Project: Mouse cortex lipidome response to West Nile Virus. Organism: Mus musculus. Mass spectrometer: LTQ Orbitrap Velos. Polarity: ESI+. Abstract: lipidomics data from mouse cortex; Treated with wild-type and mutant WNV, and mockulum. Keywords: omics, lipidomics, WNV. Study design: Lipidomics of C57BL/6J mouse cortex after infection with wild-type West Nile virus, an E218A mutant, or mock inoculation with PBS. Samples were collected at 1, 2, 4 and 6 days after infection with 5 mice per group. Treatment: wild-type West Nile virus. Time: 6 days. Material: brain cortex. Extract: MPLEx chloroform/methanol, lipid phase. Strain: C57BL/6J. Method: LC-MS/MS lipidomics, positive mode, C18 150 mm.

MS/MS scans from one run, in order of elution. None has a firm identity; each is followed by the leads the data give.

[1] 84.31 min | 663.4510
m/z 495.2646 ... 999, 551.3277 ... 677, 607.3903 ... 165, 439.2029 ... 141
Likely Tris(2,4-di-tert-butylphenyl)phosphate, CC(C)(C)c1ccc(OP(=O)(Oc2ccc(C(C)(C)C)cc2C(C)(C)C)Oc2ccc(C(C)(C)C)cc2C(C)(C)C)c(C(C)(C)C)c1 (C42H63O4P, [M+H]+). Class: Organic phosphoric acids and derivatives. Confidence 0.80.
Peak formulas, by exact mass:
- 607.3903 C38H56O4P+
- 551.3277 C34H48O4P+
- 495.2646 C30H40O4P+
- 439.2029 C26H32O4P+
Possible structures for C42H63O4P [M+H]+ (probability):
- 80% Tris(2,4-di-tert-butylphenyl)phosphate, CC(C)(C)c1ccc(OP(=O)(Oc2ccc(C(C)(C)C)cc2C(C)(C)C)Oc2ccc(C(C)(C)C)cc2C(C)(C)C)c(C(C)(C)C)c1
- 4% tris(3,5-ditert-butylphenyl) phosphate, CC(C)(C)c1cc(OP(=O)(Oc2cc(C(C)(C)C)cc(C(C)(C)C)c2)Oc2cc(C(C)(C)C)cc(C(C)(C)C)c2)cc(C(C)(C)C)c1
- 16% not listed

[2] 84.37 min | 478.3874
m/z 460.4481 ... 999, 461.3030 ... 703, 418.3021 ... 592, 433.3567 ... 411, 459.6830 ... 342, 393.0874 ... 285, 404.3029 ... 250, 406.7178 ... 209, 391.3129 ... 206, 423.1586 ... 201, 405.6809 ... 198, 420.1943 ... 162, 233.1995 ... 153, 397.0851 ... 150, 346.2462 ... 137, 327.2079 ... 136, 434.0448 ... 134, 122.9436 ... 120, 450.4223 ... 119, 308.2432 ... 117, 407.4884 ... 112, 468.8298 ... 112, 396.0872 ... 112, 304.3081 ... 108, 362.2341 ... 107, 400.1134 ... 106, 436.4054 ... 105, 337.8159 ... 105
Ion formula probably C29H52NO4+.

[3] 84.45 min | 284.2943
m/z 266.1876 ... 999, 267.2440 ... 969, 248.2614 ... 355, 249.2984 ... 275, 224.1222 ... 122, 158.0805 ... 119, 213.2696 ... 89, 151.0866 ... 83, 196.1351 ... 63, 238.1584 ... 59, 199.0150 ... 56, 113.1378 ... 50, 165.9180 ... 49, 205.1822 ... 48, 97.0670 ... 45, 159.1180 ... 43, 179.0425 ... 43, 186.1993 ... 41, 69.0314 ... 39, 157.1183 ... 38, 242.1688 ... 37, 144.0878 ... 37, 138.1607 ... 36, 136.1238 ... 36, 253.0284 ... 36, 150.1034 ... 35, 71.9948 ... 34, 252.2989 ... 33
Ion formula probably C18H38NO+. Some main peaks are unassigned, so the spectrum may be mixed.

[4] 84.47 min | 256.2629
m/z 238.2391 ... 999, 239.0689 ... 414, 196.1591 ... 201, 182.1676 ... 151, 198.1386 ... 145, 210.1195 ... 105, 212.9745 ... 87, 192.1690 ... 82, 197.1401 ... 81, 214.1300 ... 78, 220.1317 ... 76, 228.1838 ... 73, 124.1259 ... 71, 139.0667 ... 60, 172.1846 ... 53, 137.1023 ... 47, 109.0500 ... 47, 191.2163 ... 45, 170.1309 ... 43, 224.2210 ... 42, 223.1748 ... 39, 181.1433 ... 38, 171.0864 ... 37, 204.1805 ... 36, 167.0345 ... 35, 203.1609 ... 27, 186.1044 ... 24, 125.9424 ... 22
Ion formula probably C16H34NO+. This scan alone may not settle the call. Some main peaks are unassigned, so the spectrum may be mixed.

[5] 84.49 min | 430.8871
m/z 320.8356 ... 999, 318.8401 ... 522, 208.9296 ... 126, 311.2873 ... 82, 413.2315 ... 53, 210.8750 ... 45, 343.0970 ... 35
Likely inorganic or metal-containing ion. This scan alone may not settle the call. Confidence 0.78.

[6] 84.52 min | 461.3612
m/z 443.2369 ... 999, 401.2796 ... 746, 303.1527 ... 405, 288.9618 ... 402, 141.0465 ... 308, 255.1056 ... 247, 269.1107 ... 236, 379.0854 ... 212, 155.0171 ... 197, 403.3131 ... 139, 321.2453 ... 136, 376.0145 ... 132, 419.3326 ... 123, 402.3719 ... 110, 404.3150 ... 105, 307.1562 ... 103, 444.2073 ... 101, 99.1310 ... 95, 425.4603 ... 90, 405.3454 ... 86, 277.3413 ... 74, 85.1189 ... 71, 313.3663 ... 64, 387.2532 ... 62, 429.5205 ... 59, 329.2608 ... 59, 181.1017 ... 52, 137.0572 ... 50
Ion formula probably C29H49O4+. This scan alone may not settle the call. Some main peaks are unassigned, so the spectrum may be mixed.

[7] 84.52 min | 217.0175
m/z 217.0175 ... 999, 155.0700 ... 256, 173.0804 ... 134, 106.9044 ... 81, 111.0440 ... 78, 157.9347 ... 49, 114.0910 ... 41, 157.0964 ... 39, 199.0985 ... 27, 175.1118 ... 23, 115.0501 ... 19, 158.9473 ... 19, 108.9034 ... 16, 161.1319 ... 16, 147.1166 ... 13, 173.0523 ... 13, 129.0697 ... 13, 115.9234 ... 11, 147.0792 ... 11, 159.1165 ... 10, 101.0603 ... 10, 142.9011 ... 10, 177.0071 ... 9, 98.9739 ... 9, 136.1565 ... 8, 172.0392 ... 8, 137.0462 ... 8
By mass alone: 111.0440 C6H7O2+.

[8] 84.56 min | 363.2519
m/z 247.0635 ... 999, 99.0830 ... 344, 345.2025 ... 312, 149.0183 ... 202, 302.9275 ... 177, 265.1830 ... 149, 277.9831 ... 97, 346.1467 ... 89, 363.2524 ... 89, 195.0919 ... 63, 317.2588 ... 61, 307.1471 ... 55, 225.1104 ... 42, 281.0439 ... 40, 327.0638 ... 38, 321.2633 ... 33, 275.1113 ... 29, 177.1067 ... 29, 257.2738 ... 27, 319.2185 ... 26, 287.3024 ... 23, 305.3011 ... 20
Ion formula probably C22H35O4+. This scan alone may not settle the call. Some main peaks are unassigned, so the spectrum may be mixed.
